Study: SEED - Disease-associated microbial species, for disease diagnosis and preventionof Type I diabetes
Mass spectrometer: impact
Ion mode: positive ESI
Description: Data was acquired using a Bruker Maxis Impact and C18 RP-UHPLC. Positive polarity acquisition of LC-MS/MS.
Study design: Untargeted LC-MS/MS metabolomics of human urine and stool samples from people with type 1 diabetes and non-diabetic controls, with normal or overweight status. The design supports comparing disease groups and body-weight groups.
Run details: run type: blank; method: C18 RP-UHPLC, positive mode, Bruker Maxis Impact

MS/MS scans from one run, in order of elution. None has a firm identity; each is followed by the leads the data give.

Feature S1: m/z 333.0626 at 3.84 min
105.034, 40.2 = C7H5O+; 106.037, 9.4; 149.060, 100.0 = C9H9O2+; 150.064, 21.8; 177.050, 5.9 = C9H9N2S+; 290.899, 5.6; 294.922, 13.0; 312.927, 6.8; 331.208, 11.8; 333.061, 86.8 = C12H14N4NaO4S+ precursor
Interpretation: Likely Sulfadimethoxine, COc1cc(NS(=O)(=O)c2ccc(N)cc2)nc(OC)n1 or a close isomer (C12H14N4O4S, [M+Na]+). Likely class: Benzene and substituted derivatives. This scan alone may not settle the call. (p = 0.70).
Ranked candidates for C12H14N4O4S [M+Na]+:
- Sulfadimethoxine, COc1cc(NS(=O)(=O)c2ccc(N)cc2)nc(OC)n1, p=23%
- none of these, p=77%

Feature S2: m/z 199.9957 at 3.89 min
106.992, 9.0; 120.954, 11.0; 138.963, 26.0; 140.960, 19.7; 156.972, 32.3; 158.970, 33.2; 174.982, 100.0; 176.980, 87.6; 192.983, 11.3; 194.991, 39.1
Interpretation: Reads as inorganic or metal-containing ion. (p = 0.80)

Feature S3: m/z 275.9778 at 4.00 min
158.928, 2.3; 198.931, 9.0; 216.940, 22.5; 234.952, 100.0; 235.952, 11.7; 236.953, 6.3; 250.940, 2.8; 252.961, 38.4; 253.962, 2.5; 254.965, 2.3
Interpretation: Reads as inorganic or metal-containing ion. (p = 0.80)

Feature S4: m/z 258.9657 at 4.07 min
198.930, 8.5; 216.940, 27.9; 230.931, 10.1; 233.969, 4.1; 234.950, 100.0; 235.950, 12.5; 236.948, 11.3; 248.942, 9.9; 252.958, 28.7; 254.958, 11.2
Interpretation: Reads as inorganic or metal-containing ion. (p = 0.80)

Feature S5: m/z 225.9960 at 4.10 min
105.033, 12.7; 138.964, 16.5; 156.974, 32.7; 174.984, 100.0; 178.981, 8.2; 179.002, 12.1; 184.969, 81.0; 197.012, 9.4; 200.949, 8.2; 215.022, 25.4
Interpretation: Reads as inorganic or metal-containing ion. (p = 0.80)

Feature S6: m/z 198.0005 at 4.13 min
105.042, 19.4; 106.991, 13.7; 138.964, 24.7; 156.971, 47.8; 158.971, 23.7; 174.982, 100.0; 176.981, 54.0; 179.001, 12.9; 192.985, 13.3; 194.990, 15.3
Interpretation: Reads as inorganic or metal-containing ion. (p = 0.80)

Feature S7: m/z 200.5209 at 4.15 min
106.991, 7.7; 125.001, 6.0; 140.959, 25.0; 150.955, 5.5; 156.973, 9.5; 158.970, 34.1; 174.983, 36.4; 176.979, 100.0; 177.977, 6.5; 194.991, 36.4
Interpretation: Reads as inorganic or metal-containing ion. (p = 0.80)

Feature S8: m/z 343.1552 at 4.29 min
105.034, 94.7 = C7H5O+; 106.038, 9.1; 163.076, 100.0 = C10H11O2+; 164.078, 7.8; 230.930, 5.1; 341.262, 14.1
Interpretation: Likely Di(propylene glycol) dibenzoate, CC(COCC(C)OC(=O)c1ccccc1)OC(=O)c1ccccc1 or a close isomer (C20H22O5, [M+H]+). Likely class: Benzene and substituted derivatives. (p = 0.83).
Ranked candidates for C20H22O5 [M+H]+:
- Di(propylene glycol) dibenzoate, CC(COCC(C)OC(=O)c1ccccc1)OC(=O)c1ccccc1, p=41%
- 2-(2-benzoyloxypropoxy)propyl benzoate, CC(COC(=O)c1ccccc1)OCC(C)OC(=O)c1ccccc1, p=11%
- 3-(3-benzoyloxypropoxy)propyl benzoate, O=C(OCCCOCCCOC(=O)c1ccccc1)c1ccccc1, p=10%
- 2-(1-benzoyloxypropan-2-yloxy)propyl benzoate, CC(COC(=O)c1ccccc1)OC(C)COC(=O)c1ccccc1, p=9%
- none of these, p=29%

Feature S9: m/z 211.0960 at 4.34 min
84.960, 27.9; 95.049, 9.7 = C6H7O+; 105.034, 100.0 = C7H5O+ benzoyl; 133.980, 8.8; 142.984, 18.9; 149.059, 53.2 = C9H9O2+ (*CCOC(=O)c1ccccc1); 152.954, 7.4; 170.960, 6.8; 176.981, 10.7; 194.908, 10.8
Interpretation: Likely 2-(2-Hydroxyethoxy)ethyl benzoate, O=C(OCCOCCO)c1ccccc1 (C11H14O4, [M+H]+). Likely class: Benzene and substituted derivatives. (p = 0.72).
Ranked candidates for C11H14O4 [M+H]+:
- 2-(2-Hydroxyethoxy)ethyl benzoate, O=C(OCCOCCO)c1ccccc1, p=72%
- none of these, p=28%

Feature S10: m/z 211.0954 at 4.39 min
77.040, 6.0 = C6H5+; 84.960, 25.0; 95.049, 10.6 = C6H7O+; 105.034, 100.0 = C7H5O+; 133.981, 8.6; 142.986, 7.2; 149.059, 45.0 = C9H9O2+; 170.965, 5.2; 174.986, 8.3; 176.982, 7.8
Interpretation: [M+H]+ of C11H14O4; best candidate, uncertain: 2-(2-Hydroxyethoxy)ethyl benzoate, O=C(OCCOCCO)c1ccccc1. Likely class: Benzene and substituted derivatives. This scan alone may not settle the call. (p = 0.67).
Ranked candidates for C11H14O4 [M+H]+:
- 2-(2-Hydroxyethoxy)ethyl benzoate, O=C(OCCOCCO)c1ccccc1, p=67%
- none of these, p=33%

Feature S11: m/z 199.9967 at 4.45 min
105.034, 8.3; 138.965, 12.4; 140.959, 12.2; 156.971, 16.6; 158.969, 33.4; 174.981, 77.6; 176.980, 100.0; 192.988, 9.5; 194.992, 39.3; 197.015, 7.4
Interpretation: Reads as inorganic or metal-containing ion. (p = 0.80)

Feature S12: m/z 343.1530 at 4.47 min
105.033, 97.1 = C7H5O+; 106.038, 8.2; 163.075, 100.0 = C10H11O2+; 164.079, 13.8; 215.022, 5.7; 248.937, 5.4; 269.922, 5.4; 341.265, 14.6
Interpretation: Likely Di(propylene glycol) dibenzoate, CC(COCC(C)OC(=O)c1ccccc1)OC(=O)c1ccccc1 or a close isomer (C20H22O5, [M+H]+). (p = 0.83).
Ranked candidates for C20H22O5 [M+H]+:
- Di(propylene glycol) dibenzoate, CC(COCC(C)OC(=O)c1ccccc1)OC(=O)c1ccccc1, p=41%
- 2-(2-benzoyloxypropoxy)propyl benzoate, CC(COC(=O)c1ccccc1)OCC(C)OC(=O)c1ccccc1, p=11%
- 3-(3-benzoyloxypropoxy)propyl benzoate, O=C(OCCCOCCCOC(=O)c1ccccc1)c1ccccc1, p=10%
- 2-(1-benzoyloxypropan-2-yloxy)propyl benzoate, CC(COC(=O)c1ccccc1)OC(C)COC(=O)c1ccccc1, p=9%
- none of these, p=29%

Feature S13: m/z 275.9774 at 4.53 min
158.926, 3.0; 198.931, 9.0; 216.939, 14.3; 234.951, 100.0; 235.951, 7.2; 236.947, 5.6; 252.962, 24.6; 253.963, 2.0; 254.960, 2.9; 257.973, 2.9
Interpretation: Reads as inorganic or metal-containing ion. (p = 0.80)

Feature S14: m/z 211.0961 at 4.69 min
84.961, 21.9; 95.048, 8.3 = C6H7O+; 102.968, 6.7; 105.034, 100.0 = C7H5O+ benzoyl; 133.980, 7.2; 134.979, 4.4; 142.984, 11.0; 149.060, 32.8 = C9H9O2+ (*CCOC(=O)c1ccccc1); 172.968, 5.5; 174.984, 4.5
Interpretation: Likely 2-(2-Hydroxyethoxy)ethyl benzoate, O=C(OCCOCCO)c1ccccc1 (C11H14O4, [M+H]+). Likely class: Benzene and substituted derivatives. (p = 0.72).
Ranked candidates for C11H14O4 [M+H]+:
- 2-(2-Hydroxyethoxy)ethyl benzoate, O=C(OCCOCCO)c1ccccc1, p=72%
- none of these, p=28%

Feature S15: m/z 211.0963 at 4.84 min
77.039, 5.4 = C6H5+; 84.960, 39.8; 95.049, 13.7 = C6H7O+; 105.033, 100.0 = C7H5O+; 142.985, 8.7; 149.059, 45.3 = C9H9O2+; 150.061, 8.8; 156.973, 5.3; 170.965, 5.6; 174.983, 6.9
Interpretation: [M+H]+ of C11H14O4; a weak lead is 2-(2-Hydroxyethoxy)ethyl benzoate, O=C(OCCOCCO)c1ccccc1 or something close to it. Likely class: Benzene and substituted derivatives. (p = 0.52).
Ranked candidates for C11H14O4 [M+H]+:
- 2-(2-Hydroxyethoxy)ethyl benzoate, O=C(OCCOCCO)c1ccccc1, p=42%
- none of these, p=58%

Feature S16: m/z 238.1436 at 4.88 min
105.034, 16.8 = C7H5O+; 109.065, 10.6 = C7H9O+; 119.084, 6.9 = C9H11+; 121.088, 3.9; 136.111, 27.5 = C9H14N+; 148.075, 12.2 = C9H10NO+; 149.013, 3.9; 178.123, 100.0 = C11H16NO+; 179.127, 8.5; 238.143, 18.1 = C13H20NO3+ precursor
Interpretation: Ion C13H20NO3+, likely [M+H]+ of C13H19NO3; structure open. (p = 0.83)

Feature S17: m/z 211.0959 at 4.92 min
77.040, 5.7 = C6H5+; 84.960, 12.2; 95.050, 9.7 = C6H7O+; 105.034, 100.0 = C7H5O+; 133.979, 7.8; 142.986, 9.8; 149.060, 47.1 = C9H9O2+; 170.967, 5.1; 176.981, 6.6; 197.012, 5.4
Interpretation: [M+H]+ of C11H14O4; a weak lead is 2-(2-Hydroxyethoxy)ethyl benzoate, O=C(OCCOCCO)c1ccccc1 or something close to it. Likely class: Benzene and substituted derivatives. (p = 0.52).
Ranked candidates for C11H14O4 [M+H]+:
- 2-(2-Hydroxyethoxy)ethyl benzoate, O=C(OCCOCCO)c1ccccc1, p=43%
- none of these, p=57%

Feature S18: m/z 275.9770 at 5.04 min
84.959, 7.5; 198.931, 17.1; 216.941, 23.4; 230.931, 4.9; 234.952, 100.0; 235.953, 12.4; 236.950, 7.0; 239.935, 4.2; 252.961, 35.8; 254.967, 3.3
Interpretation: Reads as inorganic or metal-containing ion. (p = 0.80)

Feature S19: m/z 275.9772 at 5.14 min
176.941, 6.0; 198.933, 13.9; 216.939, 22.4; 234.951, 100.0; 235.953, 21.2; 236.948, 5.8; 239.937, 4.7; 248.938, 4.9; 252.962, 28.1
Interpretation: Reads as inorganic or metal-containing ion. (p = 0.80)

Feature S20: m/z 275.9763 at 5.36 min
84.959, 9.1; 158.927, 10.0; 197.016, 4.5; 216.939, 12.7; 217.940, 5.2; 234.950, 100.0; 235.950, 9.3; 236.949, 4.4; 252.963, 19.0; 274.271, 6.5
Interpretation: Reads as inorganic or metal-containing ion. (p = 0.80)

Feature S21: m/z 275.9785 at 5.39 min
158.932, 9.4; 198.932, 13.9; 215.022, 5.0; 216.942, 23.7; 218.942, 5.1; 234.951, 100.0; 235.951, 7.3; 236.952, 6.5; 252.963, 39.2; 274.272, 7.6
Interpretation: Reads as inorganic or metal-containing ion. (p = 0.80)

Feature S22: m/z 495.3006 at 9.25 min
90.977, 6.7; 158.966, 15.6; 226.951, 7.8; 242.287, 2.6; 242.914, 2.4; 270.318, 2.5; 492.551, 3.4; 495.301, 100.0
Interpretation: Composition C29H45NaO3P+; not identified further. Another ion of the same compound would help confirm this.

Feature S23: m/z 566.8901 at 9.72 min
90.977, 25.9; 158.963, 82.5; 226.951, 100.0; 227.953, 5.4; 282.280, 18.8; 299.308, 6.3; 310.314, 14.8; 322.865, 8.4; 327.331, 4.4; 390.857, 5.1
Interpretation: Reads as inorganic or metal-containing ion. (p = 0.80)

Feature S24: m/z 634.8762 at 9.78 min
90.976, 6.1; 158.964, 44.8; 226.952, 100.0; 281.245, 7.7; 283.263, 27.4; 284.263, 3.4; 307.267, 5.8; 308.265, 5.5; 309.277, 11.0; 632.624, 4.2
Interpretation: Reads as inorganic or metal-containing ion. (p = 0.80)

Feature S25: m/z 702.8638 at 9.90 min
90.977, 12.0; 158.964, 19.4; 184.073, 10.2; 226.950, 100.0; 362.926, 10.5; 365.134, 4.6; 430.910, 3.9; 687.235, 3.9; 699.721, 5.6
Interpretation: Reads as salt cluster ion (C7H14O21P2Na9+). (p = 0.82)

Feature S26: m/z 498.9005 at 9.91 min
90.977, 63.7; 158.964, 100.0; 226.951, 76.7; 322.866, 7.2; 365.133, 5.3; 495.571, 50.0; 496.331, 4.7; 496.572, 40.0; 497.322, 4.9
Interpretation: Reads as inorganic or metal-containing ion. (p = 0.80)

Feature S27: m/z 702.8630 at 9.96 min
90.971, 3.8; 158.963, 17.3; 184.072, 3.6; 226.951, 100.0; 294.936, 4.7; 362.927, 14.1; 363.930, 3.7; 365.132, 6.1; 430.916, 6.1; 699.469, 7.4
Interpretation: Reads as salt cluster ion (C7H14O21P2Na9+). This scan alone may not settle the call. (p = 0.80)

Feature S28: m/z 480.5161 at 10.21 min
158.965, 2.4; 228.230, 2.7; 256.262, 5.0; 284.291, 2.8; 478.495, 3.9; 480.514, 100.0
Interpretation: Ion C32H66NO+, likely [M+H]+ of C32H65NO; structure open.

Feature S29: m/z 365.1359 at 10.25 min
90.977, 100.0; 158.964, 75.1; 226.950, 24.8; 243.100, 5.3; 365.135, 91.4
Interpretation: Tentative composition C20H22NaO5+. This scan alone may not settle the call. Some main peaks are unassigned, so the spectrum may be mixed.

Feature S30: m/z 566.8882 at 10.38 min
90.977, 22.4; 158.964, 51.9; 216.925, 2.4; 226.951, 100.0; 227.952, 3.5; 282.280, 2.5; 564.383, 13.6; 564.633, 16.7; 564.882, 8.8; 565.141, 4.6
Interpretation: Reads as inorganic or metal-containing ion. (p = 0.80)

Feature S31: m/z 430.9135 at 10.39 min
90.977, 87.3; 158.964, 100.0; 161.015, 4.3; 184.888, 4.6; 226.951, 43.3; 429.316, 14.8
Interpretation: Reads as salt cluster ion (C6H6O12Na7+). (p = 0.84)

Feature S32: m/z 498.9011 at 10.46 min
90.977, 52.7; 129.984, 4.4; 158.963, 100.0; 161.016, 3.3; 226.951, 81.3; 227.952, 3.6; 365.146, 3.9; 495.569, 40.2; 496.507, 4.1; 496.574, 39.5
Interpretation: Reads as inorganic or metal-containing ion. (p = 0.80)

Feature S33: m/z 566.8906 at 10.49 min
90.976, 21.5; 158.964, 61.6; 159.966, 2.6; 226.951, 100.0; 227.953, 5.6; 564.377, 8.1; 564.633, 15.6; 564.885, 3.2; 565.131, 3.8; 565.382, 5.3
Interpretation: Reads as inorganic or metal-containing ion. (p = 0.80)

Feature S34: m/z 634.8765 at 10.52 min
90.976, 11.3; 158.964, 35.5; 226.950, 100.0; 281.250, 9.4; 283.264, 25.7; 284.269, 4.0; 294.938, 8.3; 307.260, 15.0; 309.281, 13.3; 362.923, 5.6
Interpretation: Reads as inorganic or metal-containing ion. (p = 0.80)
